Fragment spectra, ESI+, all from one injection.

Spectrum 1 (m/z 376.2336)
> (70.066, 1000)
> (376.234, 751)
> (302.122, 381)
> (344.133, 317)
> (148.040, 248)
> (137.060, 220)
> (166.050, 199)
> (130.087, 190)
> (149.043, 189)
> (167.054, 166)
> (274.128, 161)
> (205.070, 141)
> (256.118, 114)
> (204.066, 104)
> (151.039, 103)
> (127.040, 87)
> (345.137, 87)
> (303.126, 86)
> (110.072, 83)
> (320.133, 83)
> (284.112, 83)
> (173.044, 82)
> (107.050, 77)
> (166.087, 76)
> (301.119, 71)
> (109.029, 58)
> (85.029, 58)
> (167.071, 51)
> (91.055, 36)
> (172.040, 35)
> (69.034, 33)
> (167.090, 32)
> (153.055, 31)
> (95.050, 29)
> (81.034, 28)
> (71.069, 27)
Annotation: Tentative composition C18H34NO7+. The call may need more than this one scan. Retention 615 s.
Peaks: 376.234 C18H34NO7+ (precursor) | 204.066 C11H10NO3+ loss of C7H24O4 | 167.071 C9H11O3+ | 166.087 C9H12NO2+ | 166.050 C8H8NO3+ | 151.039 C8H7O3+ | 137.060 C8H9O2+ | 127.040 C6H7O3+ | 109.029 C6H5O2+ | 107.050 C7H7O+ | 85.029 C4H5O2+

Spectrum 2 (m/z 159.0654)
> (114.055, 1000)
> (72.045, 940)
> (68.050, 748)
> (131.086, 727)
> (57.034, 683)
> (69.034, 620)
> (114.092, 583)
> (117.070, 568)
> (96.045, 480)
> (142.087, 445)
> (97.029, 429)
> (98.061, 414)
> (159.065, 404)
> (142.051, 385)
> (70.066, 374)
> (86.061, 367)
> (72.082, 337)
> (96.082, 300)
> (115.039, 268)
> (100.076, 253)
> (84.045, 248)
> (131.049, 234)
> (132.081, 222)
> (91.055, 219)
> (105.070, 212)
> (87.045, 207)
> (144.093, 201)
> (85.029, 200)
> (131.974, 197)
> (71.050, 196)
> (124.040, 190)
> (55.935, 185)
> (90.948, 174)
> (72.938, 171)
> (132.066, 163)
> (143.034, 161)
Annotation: By mass alone: 115.039 C5H7O3+, 114.055 C5H8NO2+, 105.070 C8H9+, 98.061 C5H8NO+, 97.029 C5H5O2+, 96.082 C6H10N+, 96.045 C5H6NO+, 91.055 C7H7+, 87.045 C4H7O2+, 86.061 C4H8NO+, 85.029 C4H5O2+, 84.045 C4H6NO+, 71.050 C4H7O+, 69.034 C4H5O+. Possible markers: 91.055 (benzyl or tropylium), 84.045 (glutamate or glutamine fragment). Retention 612 s.

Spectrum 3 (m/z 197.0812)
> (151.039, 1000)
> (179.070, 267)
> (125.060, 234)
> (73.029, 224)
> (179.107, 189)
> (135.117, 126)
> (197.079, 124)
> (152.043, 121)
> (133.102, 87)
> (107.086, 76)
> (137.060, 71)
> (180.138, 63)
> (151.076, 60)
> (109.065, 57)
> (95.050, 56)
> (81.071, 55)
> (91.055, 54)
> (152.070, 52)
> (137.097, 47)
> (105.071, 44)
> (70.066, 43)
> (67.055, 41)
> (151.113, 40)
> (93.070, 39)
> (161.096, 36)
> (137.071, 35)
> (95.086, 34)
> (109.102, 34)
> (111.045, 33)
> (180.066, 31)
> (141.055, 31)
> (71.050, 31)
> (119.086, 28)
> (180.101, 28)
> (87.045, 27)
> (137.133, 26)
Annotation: The ion is C10H13O4+. A better scan would help confirm this. Retention 615 s.
Peaks: 197.079 C10H13O4+ (precursor) | 179.070 C10H11O3+ loss of H2O | 151.076 C9H11O2+ loss of CH2O2 | 151.039 C8H7O3+ loss of C2H6O | 137.060 C8H9O2+ loss of C2H4O2 | 125.060 C7H9O2+ loss of C3H4O2 | 109.065 C7H9O+ loss of C3H4O3 | 107.086 C8H11+ loss of C2H2O4 | 105.071 C8H9+ loss of C2H4O4 | 95.050 C6H7O+ loss of C4H6O3 | 91.055 C7H7+ loss of C3H6O4 | 81.071 C6H9+ loss of C4H4O4 | 73.029 C3H5O2+ loss of C7H8O2 | 67.055 C5H7+ loss of C5H6O4
Candidates for C10H12O4 [M+H]+, with the chance of each: Cantharidin, CC12C(=O)OC(=O)C1(C)C1CCC2O1, p=0.31 | CC1C(=O)OC=C2C1C(O)C1OC21C (in silico), p=0.04 | none of these, p=0.65

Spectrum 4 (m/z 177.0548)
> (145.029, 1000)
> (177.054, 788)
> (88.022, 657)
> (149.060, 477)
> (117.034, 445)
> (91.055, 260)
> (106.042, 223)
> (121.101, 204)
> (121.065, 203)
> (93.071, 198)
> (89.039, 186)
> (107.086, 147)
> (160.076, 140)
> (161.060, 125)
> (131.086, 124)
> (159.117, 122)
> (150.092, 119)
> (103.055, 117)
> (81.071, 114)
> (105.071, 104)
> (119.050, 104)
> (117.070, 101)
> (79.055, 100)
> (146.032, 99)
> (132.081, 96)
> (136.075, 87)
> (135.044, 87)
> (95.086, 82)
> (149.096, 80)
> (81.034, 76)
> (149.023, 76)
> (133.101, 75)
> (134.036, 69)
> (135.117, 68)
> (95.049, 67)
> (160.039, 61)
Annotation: C10H9O3+; most likely C10H8O3 as [M+H]+. No structure assigned. Retention 613 s.
Peaks: 177.054 C10H9O3+ (precursor) | 149.060 C9H9O2+ loss of CO | 145.029 C9H5O2+ loss of CH4O | 135.044 C8H7O2+ loss of C2H2O | 121.065 C8H9O+ loss of C2O2 | 119.050 C8H7O+ loss of C2H2O2 | 117.034 C8H5O+ loss of C2H4O2 | 106.042 C7H6O+• | 105.071 C8H9+ loss of C2O3 | 103.055 C8H7+ loss of C2H2O3 | 95.049 C6H7O+ loss of C4H2O2 | 93.071 C7H9+ loss of C3O3 | 91.055 C7H7+ loss of C3H2O3 | 89.039 C7H5+ loss of C3H4O3 | 81.034 C5H5O+ loss of C5H4O2 | 79.055 C6H7+ loss of C4H2O3

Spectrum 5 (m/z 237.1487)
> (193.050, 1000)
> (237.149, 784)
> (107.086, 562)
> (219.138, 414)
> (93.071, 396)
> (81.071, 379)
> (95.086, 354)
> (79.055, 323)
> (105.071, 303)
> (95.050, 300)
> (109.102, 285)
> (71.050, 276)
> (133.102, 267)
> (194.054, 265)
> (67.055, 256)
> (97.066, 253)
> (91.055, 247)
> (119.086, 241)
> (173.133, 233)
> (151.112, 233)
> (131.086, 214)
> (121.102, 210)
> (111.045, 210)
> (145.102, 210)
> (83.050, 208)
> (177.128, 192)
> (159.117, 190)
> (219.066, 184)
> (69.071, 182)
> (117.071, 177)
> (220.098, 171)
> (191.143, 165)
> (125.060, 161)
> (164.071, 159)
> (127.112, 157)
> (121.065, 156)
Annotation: The ion is C14H21O3+. Retention 613 s.
Peaks: 237.149 C14H21O3+ (precursor) | 191.143 C13H19O+ loss of CH2O2 | 177.128 C12H17O+ loss of C2H4O2 | 173.133 C13H17+ loss of CH2O2 + H2O | 159.117 C12H15+ loss of C2H6O3 | 151.112 C10H15O+ loss of C4H6O2 | 145.102 C11H13+ loss of C3H8O3 | 133.102 C10H13+ loss of C4H8O3 | 131.086 C10H11+ loss of C4H10O3 | 127.112 C8H15O+ loss of C6H6O2 | 125.060 C7H9O2+ loss of C7H12O | 121.102 C9H13+ loss of C5H8O3 | 121.065 C8H9O+ loss of C6H12O2 | 119.086 C9H11+ loss of C5H10O3 | 117.071 C9H9+ loss of C5H12O3 | 111.045 C6H7O2+ loss of C8H14O | 109.102 C8H13+ loss of C6H8O3 | 107.086 C8H11+ loss of C6H10O3 | 105.071 C8H9+ loss of C6H12O3 | 97.066 C6H9O+ loss of C8H12O2 | 95.086 C7H11+ loss of C7H10O3 | 95.050 C6H7O+ loss of C8H14O2 | 93.071 C7H9+ loss of C7H12O3 | 91.055 C7H7+ loss of C7H14O3 | 83.050 C5H7O+ loss of C9H14O2 | 81.071 C6H9+ loss of C8H12O3 | 79.055 C6H7+ loss of C8H14O3 | 71.050 C4H7O+ loss of C10H14O2 | 69.071 C5H9+ loss of C9H12O3 | 67.055 C5H7+ loss of C9H14O3

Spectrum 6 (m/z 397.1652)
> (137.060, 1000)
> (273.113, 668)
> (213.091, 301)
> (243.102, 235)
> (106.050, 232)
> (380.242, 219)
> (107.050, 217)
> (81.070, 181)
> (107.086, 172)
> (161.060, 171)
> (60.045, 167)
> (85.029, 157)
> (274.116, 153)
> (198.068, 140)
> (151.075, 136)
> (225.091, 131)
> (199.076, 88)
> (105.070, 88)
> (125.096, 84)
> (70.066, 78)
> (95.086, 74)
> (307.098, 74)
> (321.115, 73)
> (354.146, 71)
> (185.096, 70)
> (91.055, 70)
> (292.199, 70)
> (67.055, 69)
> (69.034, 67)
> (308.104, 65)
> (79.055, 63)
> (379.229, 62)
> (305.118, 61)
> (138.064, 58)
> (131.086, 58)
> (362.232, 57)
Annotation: C23H25O6+; most likely C23H24O6 as [M+H]+. No structure assigned. Retention 615 s.
Peaks: 307.098 C19H15O4+ loss of C4H10O2 | 305.118 C20H17O3+ loss of C3H8O3 | 273.113 C16H17O4+ loss of C7H8O2 | 225.091 C15H13O2+ loss of C8H12O4 | 213.091 C14H13O2+ loss of C9H12O4 | 199.076 C13H11O2+ loss of C10H14O4 | 198.068 C13H10O2+• | 185.096 C13H13O+ | 161.060 C10H9O2+ | 151.075 C9H11O2+ | 137.060 C8H9O2+ | 131.086 C10H11+ | 125.096 C8H13O+ | 107.086 C8H11+ | 107.050 C7H7O+ | 105.070 C8H9+ | 95.086 C7H11+ | 91.055 C7H7+ | 85.029 C4H5O2+ | 81.070 C6H9+ | 79.055 C6H7+ | 69.034 C4H5O+ | 67.055 C5H7+

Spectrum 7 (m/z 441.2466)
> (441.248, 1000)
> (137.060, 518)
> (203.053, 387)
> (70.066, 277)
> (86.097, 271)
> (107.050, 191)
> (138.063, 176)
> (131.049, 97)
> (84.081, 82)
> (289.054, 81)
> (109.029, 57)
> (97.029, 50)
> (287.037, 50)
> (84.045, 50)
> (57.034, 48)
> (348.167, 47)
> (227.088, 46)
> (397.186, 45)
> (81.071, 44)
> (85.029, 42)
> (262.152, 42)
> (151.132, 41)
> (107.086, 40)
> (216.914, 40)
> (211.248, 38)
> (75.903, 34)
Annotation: By mass alone: 131.049 C9H7O+, 109.029 C6H5O2+, 107.086 C8H11+, 107.050 C7H7O+, 97.029 C5H5O2+, 86.097 C5H12N+, 85.029 C4H5O2+, 84.081 C5H10N+, 84.045 C4H6NO+, 81.071 C6H9+. Possible markers: 86.097 (leucine or isoleucine immonium), 84.081 (lysine or pipecolate immonium). Retention 617 s.

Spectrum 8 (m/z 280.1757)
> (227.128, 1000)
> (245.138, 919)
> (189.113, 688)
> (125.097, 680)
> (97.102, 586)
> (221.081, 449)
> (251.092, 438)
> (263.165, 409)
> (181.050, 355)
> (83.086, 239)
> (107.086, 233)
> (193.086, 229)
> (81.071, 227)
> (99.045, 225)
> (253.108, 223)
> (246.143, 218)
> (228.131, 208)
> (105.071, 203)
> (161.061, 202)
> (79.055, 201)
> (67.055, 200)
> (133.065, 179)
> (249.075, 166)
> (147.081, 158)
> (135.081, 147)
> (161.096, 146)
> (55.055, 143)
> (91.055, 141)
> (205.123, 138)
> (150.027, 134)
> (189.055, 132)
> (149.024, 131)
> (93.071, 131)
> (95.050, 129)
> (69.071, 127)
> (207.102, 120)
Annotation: Tentative composition C12H26NO6+. A better scan would help confirm this. Retention 611 s.
Peaks: 189.113 C9H17O4+ loss of C3H9NO2 | 161.096 C11H13O+ loss of CH13NO5 | 147.081 C10H11O+ loss of C2H15NO5 | 135.081 C9H11O+ loss of C3H15NO5 | 133.065 C9H9O+ loss of C3H17NO5 | 125.097 C8H13O+ loss of C4H13NO5 | 107.086 C8H11+ loss of C4H15NO6 | 105.071 C8H9+ loss of C4H17NO6 | 99.045 C5H7O2+ loss of C7H19NO4 | 97.102 C7H13+ loss of C5H13NO6 | 95.050 C6H7O+ loss of C6H19NO5 | 93.071 C7H9+ loss of C5H17NO6 | 91.055 C7H7+ loss of C5H19NO6 | 83.086 C6H11+ loss of C6H15NO6 | 81.071 C6H9+ loss of C6H17NO6 | 79.055 C6H7+ | 69.071 C5H9+ | 67.055 C5H7+ | 55.055 C4H7+

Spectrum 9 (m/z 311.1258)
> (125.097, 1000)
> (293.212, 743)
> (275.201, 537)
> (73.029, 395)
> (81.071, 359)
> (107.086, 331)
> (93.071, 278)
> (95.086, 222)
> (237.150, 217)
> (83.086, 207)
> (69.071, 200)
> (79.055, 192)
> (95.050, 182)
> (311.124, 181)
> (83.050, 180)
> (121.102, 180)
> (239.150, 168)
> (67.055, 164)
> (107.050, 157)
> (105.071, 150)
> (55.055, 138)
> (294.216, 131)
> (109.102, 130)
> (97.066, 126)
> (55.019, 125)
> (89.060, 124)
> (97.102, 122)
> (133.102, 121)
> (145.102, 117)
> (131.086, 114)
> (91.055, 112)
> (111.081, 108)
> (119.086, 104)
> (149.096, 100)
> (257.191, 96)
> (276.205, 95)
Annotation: By mass alone: 145.102 C11H13+, 133.102 C10H13+, 131.086 C10H11+, 125.097 C8H13O+, 121.102 C9H13+, 119.086 C9H11+, 111.081 C7H11O+, 109.102 C8H13+, 107.086 C8H11+, 107.050 C7H7O+, 105.071 C8H9+, 97.102 C7H13+, 97.066 C6H9O+, 95.086 C7H11+, 95.050 C6H7O+, 93.071 C7H9+, 91.055 C7H7+, 89.060 C4H9O2+, 83.086 C6H11+, 83.050 C5H7O+, 81.071 C6H9+, 79.055 C6H7+, 73.029 C3H5O2+, 67.055 C5H7+. Retention 611 s.

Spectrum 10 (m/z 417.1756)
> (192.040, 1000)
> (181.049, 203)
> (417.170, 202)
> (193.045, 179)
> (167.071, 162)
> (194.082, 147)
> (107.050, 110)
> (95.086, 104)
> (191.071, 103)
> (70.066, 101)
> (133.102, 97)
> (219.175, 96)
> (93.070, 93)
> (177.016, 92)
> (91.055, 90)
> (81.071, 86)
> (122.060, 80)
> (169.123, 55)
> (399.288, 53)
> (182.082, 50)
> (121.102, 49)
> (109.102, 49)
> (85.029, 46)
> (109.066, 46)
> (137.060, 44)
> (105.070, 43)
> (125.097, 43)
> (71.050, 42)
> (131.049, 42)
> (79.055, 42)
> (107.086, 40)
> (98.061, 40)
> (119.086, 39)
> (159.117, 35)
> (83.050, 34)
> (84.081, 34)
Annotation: By mass alone: 169.123 C10H17O2+, 167.071 C9H11O3+, 133.102 C10H13+, 122.060 C7H8NO+, 107.050 C7H7O+, 95.086 C7H11+, 93.070 C7H9+, 91.055 C7H7+, 81.071 C6H9+, 70.066 C4H8N+. Retention 616 s.

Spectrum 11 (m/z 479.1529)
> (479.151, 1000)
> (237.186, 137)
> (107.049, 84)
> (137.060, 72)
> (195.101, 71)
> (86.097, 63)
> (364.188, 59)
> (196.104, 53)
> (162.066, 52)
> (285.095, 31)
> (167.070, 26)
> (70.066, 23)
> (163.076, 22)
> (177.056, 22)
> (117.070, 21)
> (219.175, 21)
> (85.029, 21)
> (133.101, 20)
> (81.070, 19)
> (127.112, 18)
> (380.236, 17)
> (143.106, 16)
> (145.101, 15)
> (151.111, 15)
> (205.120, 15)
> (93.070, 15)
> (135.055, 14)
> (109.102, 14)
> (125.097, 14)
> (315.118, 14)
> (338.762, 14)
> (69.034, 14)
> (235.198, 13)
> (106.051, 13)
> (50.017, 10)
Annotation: By mass alone: 125.097 C8H13O+, 117.070 C9H9+, 109.102 C8H13+, 107.049 C7H7O+, 106.051 C3H8NO3+, 93.070 C7H9+, 86.097 C5H12N+, 85.029 C4H5O2+, 81.070 C6H9+, 70.066 C4H8N+, 69.034 C4H5O+. Possible markers: 86.097 (leucine or isoleucine immonium), 70.066 (proline immonium). Retention 612 s.

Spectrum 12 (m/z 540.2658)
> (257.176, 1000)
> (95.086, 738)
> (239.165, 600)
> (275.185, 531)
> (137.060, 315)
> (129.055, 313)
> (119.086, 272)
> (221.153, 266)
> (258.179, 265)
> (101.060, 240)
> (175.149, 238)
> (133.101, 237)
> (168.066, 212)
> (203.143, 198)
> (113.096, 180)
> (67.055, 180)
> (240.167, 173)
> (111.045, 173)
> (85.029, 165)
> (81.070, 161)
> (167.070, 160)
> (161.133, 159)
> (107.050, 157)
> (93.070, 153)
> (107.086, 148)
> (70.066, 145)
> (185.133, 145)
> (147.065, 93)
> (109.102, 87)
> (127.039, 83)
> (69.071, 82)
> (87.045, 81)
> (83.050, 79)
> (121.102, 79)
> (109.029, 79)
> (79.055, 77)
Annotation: Tentative composition C23H42NO13+. Retention 614 s.
Peaks: 257.176 C14H25O4+ | 239.165 C14H23O3+ | 203.143 C14H19O+ | 185.133 C14H17+ | 175.149 C13H19+ | 168.066 C8H10NO3+ | 167.070 C9H11O3+ | 161.133 C12H17+ | 147.065 C6H11O4+ | 137.060 C8H9O2+ | 133.101 C10H13+ | 129.055 C6H9O3+ | 127.039 C6H7O3+ | 121.102 C9H13+ | 119.086 C9H11+ | 113.096 C7H13O+ | 111.045 C6H7O2+ | 109.102 C8H13+ | 109.029 C6H5O2+ | 107.086 C8H11+ | 107.050 C7H7O+ | 101.060 C5H9O2+ | 95.086 C7H11+ | 93.070 C7H9+ | 87.045 C4H7O2+ | 85.029 C4H5O2+ | 83.050 C5H7O+ | 81.070 C6H9+ | 79.055 C6H7+ | 69.071 C5H9+ | 67.055 C5H7+

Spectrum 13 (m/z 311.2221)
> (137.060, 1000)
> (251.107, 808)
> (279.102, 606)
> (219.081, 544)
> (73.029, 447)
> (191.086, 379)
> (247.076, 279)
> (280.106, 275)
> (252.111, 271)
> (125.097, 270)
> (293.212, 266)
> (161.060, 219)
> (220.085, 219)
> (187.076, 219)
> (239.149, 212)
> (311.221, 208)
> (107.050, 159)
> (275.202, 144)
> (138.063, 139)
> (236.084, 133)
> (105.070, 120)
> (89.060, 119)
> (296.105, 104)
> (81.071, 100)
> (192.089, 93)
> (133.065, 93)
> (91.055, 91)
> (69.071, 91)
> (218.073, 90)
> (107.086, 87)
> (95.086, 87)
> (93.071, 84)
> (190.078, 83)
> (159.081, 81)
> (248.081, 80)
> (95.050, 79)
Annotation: Tentative composition C18H31O4+. Much of the strong signal is not assigned to this ion. Retention 615 s.

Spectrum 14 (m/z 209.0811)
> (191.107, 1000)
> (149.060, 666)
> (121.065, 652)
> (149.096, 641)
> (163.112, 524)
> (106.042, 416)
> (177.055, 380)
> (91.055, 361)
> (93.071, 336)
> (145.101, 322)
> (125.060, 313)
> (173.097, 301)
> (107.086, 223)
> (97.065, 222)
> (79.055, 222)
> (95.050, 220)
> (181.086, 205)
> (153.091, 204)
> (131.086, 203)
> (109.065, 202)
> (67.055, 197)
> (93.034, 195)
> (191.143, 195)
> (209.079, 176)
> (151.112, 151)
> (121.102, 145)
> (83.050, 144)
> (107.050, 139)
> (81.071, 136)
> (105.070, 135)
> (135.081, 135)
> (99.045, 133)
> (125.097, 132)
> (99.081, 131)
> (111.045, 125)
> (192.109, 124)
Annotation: The ion is C11H13O4+. Retention 612 s.
Peaks: 181.086 C10H13O3+ loss of CO | 177.055 C10H9O3+ loss of CH4O | 153.091 C9H13O2+ loss of C2O2 | 149.060 C9H9O2+ loss of C2H4O2 | 135.081 C9H11O+ loss of C2H2O3 | 131.086 C10H11+ loss of CH2O4 | 125.097 C8H13O+ loss of C3O3 | 125.060 C7H9O2+ loss of C4H4O2 | 121.102 C9H13+ loss of C2O4 | 121.065 C8H9O+ loss of C3H4O3 | 111.045 C6H7O2+ loss of C5H6O2 | 109.065 C7H9O+ loss of C4H4O3 | 107.086 C8H11+ loss of C3H2O4 | 107.050 C7H7O+ loss of C4H6O3 | 106.042 C7H6O+• | 105.070 C8H9+ loss of C3H4O4 | 99.045 C5H7O2+ loss of C6H6O2 | 97.065 C6H9O+ loss of C5H4O3 | 95.050 C6H7O+ loss of C5H6O3 | 93.071 C7H9+ loss of C4H4O4 | 93.034 C6H5O+ loss of C5H8O3 | 91.055 C7H7+ loss of C4H6O4 | 83.050 C5H7O+ loss of C6H6O3 | 81.071 C6H9+ loss of C5H4O4 | 79.055 C6H7+ loss of C5H6O4 | 67.055 C5H7+ loss of C6H6O4

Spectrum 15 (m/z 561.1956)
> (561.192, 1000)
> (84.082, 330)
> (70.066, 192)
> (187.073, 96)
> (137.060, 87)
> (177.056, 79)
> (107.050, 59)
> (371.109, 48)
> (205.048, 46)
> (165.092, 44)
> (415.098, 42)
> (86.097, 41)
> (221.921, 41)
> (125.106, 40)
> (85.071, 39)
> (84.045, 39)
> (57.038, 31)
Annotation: By mass alone: 137.060 C8H9O2+, 107.050 C7H7O+, 86.097 C5H12N+, 84.082 C5H10N+, 84.045 C4H6NO+, 70.066 C4H8N+. Possible markers: 84.082 (lysine or pipecolate immonium), 70.066 (proline immonium). Retention 615 s.

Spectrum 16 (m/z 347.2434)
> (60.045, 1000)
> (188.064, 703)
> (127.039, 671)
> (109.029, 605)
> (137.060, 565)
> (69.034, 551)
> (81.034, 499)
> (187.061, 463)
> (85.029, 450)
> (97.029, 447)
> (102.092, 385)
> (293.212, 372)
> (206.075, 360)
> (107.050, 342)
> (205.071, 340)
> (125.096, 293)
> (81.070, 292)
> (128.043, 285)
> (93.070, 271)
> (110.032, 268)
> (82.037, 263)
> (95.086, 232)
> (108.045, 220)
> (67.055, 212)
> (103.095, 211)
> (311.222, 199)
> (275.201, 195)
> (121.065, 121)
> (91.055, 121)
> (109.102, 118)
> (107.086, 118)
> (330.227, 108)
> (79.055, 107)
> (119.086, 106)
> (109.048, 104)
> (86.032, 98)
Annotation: Tentative composition C18H35O6+. A better scan would help confirm this. Retention 616 s.
Peaks: 293.212 C18H29O3+ loss of 3 H2O | 205.071 C8H13O6+ loss of C10H22 | 187.061 C8H11O5+ loss of C10H24O | 137.060 C8H9O2+ | 127.039 C6H7O3+ | 125.096 C8H13O+ | 121.065 C8H9O+ | 119.086 C9H11+ | 109.102 C8H13+ | 109.029 C6H5O2+ | 107.086 C8H11+ | 107.050 C7H7O+ | 97.029 C5H5O2+ | 95.086 C7H11+ | 93.070 C7H9+ | 91.055 C7H7+ | 85.029 C4H5O2+ | 81.070 C6H9+ | 81.034 C5H5O+ | 79.055 C6H7+ | 69.034 C4H5O+ | 67.055 C5H7+
Candidates for C18H34O6 [M+H]+, with the chance of each: Phloionic acid, O=C(O)CCCCCCCC(O)C(O)CCCCCCCC(=O)O, p=0.24 | none of these, p=0.76

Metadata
Sample origin: Cyrtopodium glutiniferum
Instrument: Q Exactive Plus
Preparation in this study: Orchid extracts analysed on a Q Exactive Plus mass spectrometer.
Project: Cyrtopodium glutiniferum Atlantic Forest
